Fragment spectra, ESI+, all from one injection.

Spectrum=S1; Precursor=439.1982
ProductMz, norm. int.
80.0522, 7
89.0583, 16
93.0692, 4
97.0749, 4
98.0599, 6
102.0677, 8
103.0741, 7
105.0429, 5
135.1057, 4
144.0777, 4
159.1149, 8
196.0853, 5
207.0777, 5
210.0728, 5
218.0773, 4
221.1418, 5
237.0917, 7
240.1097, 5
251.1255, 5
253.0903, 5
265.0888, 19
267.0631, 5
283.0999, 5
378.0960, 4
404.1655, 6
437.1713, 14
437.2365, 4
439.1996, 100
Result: Fragments with one fitting formula: 93.0692 C7H9+. Eluted at 2.8 min.

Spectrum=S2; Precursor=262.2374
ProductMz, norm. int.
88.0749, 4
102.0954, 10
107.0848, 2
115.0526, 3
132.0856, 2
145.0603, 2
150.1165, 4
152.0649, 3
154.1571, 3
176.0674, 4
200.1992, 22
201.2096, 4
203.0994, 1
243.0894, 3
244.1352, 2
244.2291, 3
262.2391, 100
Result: Composition C14H32NO3+; not identified further. This scan alone may not settle the call. Eluted at 2.7 min.

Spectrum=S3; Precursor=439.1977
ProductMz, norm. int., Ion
89.0596, 3, 
98.0594, 11, C5H8NO+
115.0539, 5, C9H7+
115.0843, 5, 
133.0847, 4, 
149.0249, 3, 
157.1092, 7, 
171.0451, 5, 
176.1056, 3, C9H12N4+•
182.0722, 3, C13H10O+•
194.0708, 4, C12H8N3+
207.0796, 4, C15H11O+
209.0909, 4, C10H13N2O3+
219.0785, 4, C14H9N3+•
239.1069, 4, C16H15O2+
247.0779, 9, 
253.0839, 3, C14H11N3O2+•
265.0857, 18, C17H13O3+
281.0866, 3, C11H13N4O5+
283.0926, 6, 
291.0659, 3, C18H11O4+
309.0771, 3, C18H13O5+
335.1754, 3, C21H23N2O2+
404.1521, 6, 
405.1643, 4, 
421.1898, 6, 
437.2359, 3, 
439.1975, 100, C23H27N4O5+ (precursor)
Result: Ion formula probably C23H27N4O5+. Eluted at 2.8 min.

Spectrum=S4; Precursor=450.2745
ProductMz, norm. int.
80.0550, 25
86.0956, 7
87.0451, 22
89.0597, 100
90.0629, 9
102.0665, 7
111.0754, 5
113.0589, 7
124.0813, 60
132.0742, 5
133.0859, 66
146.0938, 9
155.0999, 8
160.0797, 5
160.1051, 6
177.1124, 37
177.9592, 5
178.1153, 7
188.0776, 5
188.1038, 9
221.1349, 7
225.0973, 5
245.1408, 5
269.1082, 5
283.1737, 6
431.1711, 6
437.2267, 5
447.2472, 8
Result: Fragments with one fitting formula: 133.0859 C6H13O3+, 89.0597 C4H9O2+, 86.0956 C5H12N+. Possible markers: 133.0859 (polyethylene glycol unit), 89.0597 (polyethylene glycol unit). Eluted at 2.6 min.

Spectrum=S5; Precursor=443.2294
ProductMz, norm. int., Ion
107.0497, 3, C7H7O+
114.1019, 10, C5H12N3+
131.0504, 3, 
131.1293, 2, C5H15N4+
145.0631, 1, 
147.0445, 3, C9H7O2+
173.0590, 3, C11H9O2+
178.0783, 4, C14H10+•
179.0842, 6, 
189.0557, 1, 
197.0946, 2, 
207.0801, 11, C15H11O+
208.0842, 2, 
210.0699, 2, 
225.0917, 39, C15H13O2+
226.0947, 6, 
239.1129, 2, 
253.0834, 2, 
260.1316, 2, 
267.1016, 6, C17H15O3+
268.1059, 2, 
285.1045, 1, 
384.1746, 2, 
408.1844, 2, 
425.2174, 2, C23H29N4O4+ (loss of H2O)
426.2046, 2, 
441.2166, 3, 
443.2283, 100, C23H31N4O5+ (precursor)
Result: Ion C23H31N4O5+, likely [M+H]+ of C23H30N4O5; structure open. This scan alone may not settle the call. Eluted at 2.6 min.

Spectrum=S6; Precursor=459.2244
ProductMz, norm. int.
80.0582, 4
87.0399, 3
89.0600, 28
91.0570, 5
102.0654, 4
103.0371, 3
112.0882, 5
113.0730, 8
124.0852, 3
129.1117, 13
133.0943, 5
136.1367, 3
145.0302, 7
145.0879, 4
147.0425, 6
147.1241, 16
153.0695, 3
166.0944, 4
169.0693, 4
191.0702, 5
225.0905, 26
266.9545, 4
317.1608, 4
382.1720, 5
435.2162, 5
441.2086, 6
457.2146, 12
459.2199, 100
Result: Fragments with one fitting formula: 147.1241 C5H15N4O+, 102.0654 C3H8N3O+, 89.0600 C4H9O2+. Possible markers: 89.0600 (polyethylene glycol unit). Eluted at 2.6 min.

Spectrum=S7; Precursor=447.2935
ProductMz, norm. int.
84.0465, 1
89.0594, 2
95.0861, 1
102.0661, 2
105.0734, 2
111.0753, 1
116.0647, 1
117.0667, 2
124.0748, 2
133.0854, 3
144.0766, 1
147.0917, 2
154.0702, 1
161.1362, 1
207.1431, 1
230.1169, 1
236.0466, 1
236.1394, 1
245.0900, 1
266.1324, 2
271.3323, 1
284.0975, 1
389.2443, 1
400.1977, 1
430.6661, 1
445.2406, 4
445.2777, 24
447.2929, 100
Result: Ion formula probably C21H44NaO8+. Another ion of the same compound would help confirm this. Eluted at 2.8 min.

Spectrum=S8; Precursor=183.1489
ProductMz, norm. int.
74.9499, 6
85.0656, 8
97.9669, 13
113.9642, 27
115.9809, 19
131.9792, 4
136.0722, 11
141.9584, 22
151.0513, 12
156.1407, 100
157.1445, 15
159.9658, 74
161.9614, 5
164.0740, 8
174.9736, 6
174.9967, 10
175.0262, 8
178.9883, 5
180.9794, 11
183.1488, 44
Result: Composition C10H19N2O+; not identified further. This scan alone may not settle the call. Some main peaks are unassigned, so the spectrum may be mixed. Eluted at 2.5 min.

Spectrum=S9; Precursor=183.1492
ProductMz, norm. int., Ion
81.0668, 4, 
108.9548, 4, 
113.9624, 17, 
115.9831, 6, 
125.0220, 5, 
125.9648, 5, 
129.9581, 4, 
131.9722, 9, 
134.0186, 7, 
134.0929, 4, 
137.0134, 5, 
141.9599, 12, 
148.9709, 4, 
156.1382, 100, C9H18NO+ (loss of HCN)
157.1432, 4, 
159.9673, 19, 
160.9800, 7, 
175.0923, 6, 
176.9785, 5, 
177.0415, 6, 
183.1511, 9, C10H19N2O+ (precursor)
Result: Ion C10H19N2O+, likely [M+H]+ of C10H18N2O; structure open. Eluted at 2.5 min.

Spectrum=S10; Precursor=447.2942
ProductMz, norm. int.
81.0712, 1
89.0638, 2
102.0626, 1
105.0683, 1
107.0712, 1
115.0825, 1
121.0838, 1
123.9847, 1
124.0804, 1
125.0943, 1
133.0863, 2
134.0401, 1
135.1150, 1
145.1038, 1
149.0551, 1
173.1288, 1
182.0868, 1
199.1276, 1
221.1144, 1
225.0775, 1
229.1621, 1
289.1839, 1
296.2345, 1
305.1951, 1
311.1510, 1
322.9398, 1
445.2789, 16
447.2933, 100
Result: Ion formula probably C21H44NaO8+. Another ion of the same compound would help confirm this. Eluted at 2.8 min.

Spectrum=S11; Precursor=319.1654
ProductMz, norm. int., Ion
89.0616, 9, 
93.0570, 5, 
106.0693, 6, 
119.0679, 7, 
120.0813, 5, C8H10N+
123.0678, 5, 
124.0815, 7, 
133.0649, 5, C9H9O+
134.0597, 29, C8H8NO+
135.0694, 6, 
146.0581, 5, 
148.0765, 89, 
161.0673, 5, 
165.1280, 5, C11H17O+
166.0861, 100, C9H12NO2+
167.0867, 7, 
183.0690, 6, 
194.0812, 71, C10H12NO3+
195.0822, 5, 
264.1212, 6, 
272.8002, 5, 
273.1593, 45, C16H21N2O2+ (loss of CH2O2)
275.1099, 5, 
283.1173, 6, 
285.1130, 6, 
291.1656, 13, 
301.1544, 39, C17H21N2O3+ (loss of H2O)
302.1052, 12, 
Result: Ion C17H23N2O4+, likely [M+H]+ of C17H22N2O4; structure open. This scan alone may not settle the call. Eluted at 2.6 min.
Ranked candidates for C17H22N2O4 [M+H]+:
  CCc1c(Cc2[nH]c(C(=O)O)c(C)c2CC)[nH]c(C(=O)O)c1C (19%)
  CCc1c(Cc2[nH]c(C(=O)O)c(CC)c2C)[nH]c(C(=O)O)c1C (4%)
  something else (77%)

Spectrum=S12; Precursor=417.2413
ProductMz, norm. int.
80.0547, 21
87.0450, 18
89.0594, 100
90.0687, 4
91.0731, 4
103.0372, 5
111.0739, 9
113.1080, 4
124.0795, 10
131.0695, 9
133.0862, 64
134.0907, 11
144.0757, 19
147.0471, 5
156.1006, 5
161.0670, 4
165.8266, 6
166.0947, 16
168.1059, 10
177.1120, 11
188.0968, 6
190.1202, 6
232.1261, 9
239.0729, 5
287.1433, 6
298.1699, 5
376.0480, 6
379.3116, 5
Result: Fragments with one fitting formula: 144.0757 C5H10N3O2+, 133.0862 C6H13O3+, 89.0594 C4H9O2+. Possible markers: 133.0862 (polyethylene glycol unit), 89.0594 (polyethylene glycol unit). Eluted at 2.5 min.

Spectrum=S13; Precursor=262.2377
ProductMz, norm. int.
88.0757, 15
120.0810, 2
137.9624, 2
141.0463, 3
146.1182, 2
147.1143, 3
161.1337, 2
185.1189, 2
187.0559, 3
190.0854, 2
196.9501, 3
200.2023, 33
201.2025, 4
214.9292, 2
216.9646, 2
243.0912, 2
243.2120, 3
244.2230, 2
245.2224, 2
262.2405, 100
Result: Fragments with one fitting formula: 146.1182 C7H16NO2+, 88.0757 C4H10NO+. Eluted at 2.7 min.

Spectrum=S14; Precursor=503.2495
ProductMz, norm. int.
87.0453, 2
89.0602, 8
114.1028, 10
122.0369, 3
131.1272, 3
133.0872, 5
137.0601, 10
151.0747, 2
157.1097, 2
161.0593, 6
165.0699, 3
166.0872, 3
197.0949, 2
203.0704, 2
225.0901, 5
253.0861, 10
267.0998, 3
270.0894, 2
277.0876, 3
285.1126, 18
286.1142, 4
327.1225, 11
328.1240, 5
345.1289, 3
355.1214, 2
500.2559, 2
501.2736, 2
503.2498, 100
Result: Fragments with one fitting formula: 137.0601 C8H9O2+, 89.0602 C4H9O2+. Possible markers: 89.0602 (polyethylene glycol unit). Eluted at 2.6 min.

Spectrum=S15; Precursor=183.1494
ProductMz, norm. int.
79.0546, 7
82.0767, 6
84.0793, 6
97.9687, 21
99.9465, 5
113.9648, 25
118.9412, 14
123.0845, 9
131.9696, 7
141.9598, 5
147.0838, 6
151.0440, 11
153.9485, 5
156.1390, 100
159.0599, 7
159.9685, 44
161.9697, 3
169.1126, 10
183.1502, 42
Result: Ion C10H19N2O+, likely [M+H]+ of C10H18N2O; structure open. Eluted at 2.5 min.

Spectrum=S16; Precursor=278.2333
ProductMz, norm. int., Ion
88.0754, 5, C4H10NO+
93.0760, 2, 
95.0453, 2, 
95.0800, 2, 
96.0933, 2, 
104.0698, 2, C4H10NO2+
123.1162, 2, C9H15+
131.0873, 4, 
132.1033, 4, 
141.1242, 2, 
154.1642, 2, 
186.1849, 33, C11H24NO+ (loss of C3H8O3)
186.9343, 4, 
187.1920, 4, 
187.9364, 3, 
188.1936, 2, 
193.0430, 2, 
199.1329, 2, 
201.1597, 2, 
205.0761, 2, 
212.8605, 2, 
213.0308, 2, 
214.9188, 2, 
230.2120, 8, C13H28NO2+ (loss of CH4O2)
231.2160, 3, 
232.8713, 2, 
261.1169, 3, 
278.2333, 100, C14H32NO4+ (precursor)
Result: Composition C14H32NO4+; not identified further. This scan alone may not settle the call. Eluted at 2.8 min.
Ranked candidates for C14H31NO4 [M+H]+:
  3-[2,3-dihydroxypropyl(octyl)amino]propane-1,2-diol, CCCCCCCCN(CC(O)CO)CC(O)CO (18%)
  CCCCCCCC[N+]([O-])(CCO)CCOCCO (in silico) (12%)
  something else (70%)

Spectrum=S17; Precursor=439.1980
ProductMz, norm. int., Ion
89.0593, 7, 
97.0722, 5, 
98.0595, 7, C5H8NO+
107.0486, 4, C7H7O+
114.1025, 6, C5H12N3+
115.0883, 4, 
124.0830, 6, 
143.0487, 4, C10H7O+
157.1071, 13, 
177.1110, 4, 
178.0786, 4, 
179.0868, 4, 
189.0694, 4, C15H9+
191.0870, 5, 
218.0737, 5, 
219.0537, 4, 
219.0833, 7, 
223.0706, 5, C10H11N2O4+
237.0932, 6, 
247.0736, 8, 
248.0778, 4, 
253.0820, 5, C11H13N2O5+
265.0870, 19, C17H13O3+
266.0854, 5, 
291.0654, 9, C18H11O4+
395.2092, 6, C22H27N4O3+ (loss of CO2)
404.1632, 4, 
439.1953, 100, C23H27N4O5+ (precursor)
Result: Ion formula probably C23H27N4O5+. Eluted at 2.7 min.
Ranked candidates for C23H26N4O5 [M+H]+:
  NC(N)=NCCCCNC(=O)C1c2cc(C=CC(=O)O)ccc2OC1c1ccc(O)cc1 (15%)
  NC(N)=NCCCCNC(=O)C=Cc1ccc2c(c1)C(C(=O)O)C(c1ccc(O)cc1)O2 (7%)
  NC(N)=NCCCCNC(=CC=O)c1ccc2c(c1)C(C(=O)O)C(c1ccc(O)cc1)O2 (4%)
  something else (74%)

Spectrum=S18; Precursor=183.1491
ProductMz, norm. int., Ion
85.0655, 8, C5H9O+ (loss of C5H10N2)
90.9530, 4, 
97.9673, 8, 
121.1028, 7, 
131.9736, 21, 
141.9594, 7, 
144.0453, 11, 
149.9895, 4, 
156.1391, 100, C9H18NO+ (loss of HCN)
156.9593, 7, 
157.1449, 5, 
159.9685, 33, 
160.9099, 6, 
161.1004, 7, 
169.0626, 6, 
177.9839, 7, 
183.1490, 26, C10H19N2O+ (precursor)
Result: Ion C10H19N2O+, likely [M+H]+ of C10H18N2O; structure open. This scan alone may not settle the call. Eluted at 2.5 min.

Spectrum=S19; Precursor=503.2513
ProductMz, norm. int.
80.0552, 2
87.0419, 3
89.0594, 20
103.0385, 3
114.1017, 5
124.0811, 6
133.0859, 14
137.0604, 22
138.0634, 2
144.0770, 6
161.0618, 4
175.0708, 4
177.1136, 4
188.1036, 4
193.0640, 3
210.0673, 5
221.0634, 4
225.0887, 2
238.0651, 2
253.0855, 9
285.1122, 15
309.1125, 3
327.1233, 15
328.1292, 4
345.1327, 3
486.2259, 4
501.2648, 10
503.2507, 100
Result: Precursor loses NH3 to 486.2259. Fragments with one fitting formula: 137.0604 C8H9O2+, 133.0859 C6H13O3+, 114.1017 C5H12N3+, 103.0385 C4H7O3+, 89.0594 C4H9O2+. Possible markers: 133.0859 (polyethylene glycol unit), 89.0594 (polyethylene glycol unit). Formula candidates: C25H35N4O7+ 0.18; C22H39N4O7S+ 0.10. Eluted at 2.6 min.

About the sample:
Organism or sample type: Homo sapiens
Mass spectrometer: maXis
Preparation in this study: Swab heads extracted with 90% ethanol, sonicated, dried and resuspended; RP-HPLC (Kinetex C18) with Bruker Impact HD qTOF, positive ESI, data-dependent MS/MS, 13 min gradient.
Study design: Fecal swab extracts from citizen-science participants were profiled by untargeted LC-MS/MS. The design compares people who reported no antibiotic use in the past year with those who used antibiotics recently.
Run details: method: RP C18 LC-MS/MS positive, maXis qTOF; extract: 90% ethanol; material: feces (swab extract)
Project: AMG 500 antibiotics 09222016
